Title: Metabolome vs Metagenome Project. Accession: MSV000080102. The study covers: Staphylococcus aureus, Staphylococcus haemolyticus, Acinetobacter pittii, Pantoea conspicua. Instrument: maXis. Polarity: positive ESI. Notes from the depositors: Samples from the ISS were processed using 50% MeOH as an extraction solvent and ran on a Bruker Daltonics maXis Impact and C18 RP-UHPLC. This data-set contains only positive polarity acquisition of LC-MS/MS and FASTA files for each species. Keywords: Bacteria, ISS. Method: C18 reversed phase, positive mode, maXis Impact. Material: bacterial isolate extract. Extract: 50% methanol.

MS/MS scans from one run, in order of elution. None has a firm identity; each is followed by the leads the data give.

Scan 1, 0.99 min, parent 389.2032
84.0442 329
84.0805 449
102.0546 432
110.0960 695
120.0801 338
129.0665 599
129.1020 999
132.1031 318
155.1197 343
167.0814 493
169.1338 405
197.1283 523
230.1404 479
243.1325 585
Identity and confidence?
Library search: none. Formula: undetermined. Small ions: 169.1338 C9H17N2O+, 120.0801 C8H10N+, 110.0960 C7H12N+, 102.0546 C4H8NO2+, 84.0805 C5H10N+, 84.0442 C4H6NO+. Commonly read as 120.0801 (phenylalanine immonium), 84.0805 (lysine or pipecolate immonium), 84.0442 (glutamate or glutamine fragment), though other structures fit.

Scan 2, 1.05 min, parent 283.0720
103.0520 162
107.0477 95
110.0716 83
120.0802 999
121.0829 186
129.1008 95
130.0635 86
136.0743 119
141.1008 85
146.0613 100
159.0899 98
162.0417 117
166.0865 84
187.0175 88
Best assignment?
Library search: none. Formula: undetermined.

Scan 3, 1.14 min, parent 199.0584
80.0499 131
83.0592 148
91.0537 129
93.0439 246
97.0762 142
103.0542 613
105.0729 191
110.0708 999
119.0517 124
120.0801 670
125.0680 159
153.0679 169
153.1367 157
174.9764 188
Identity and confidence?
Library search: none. Formula: undetermined. Small ions: 120.0801 C8H10N+, 93.0439 C5H5N2+, 91.0537 C7H7+, 80.0499 C5H6N+. Commonly read as 120.0801 (phenylalanine immonium), though other structures fit.
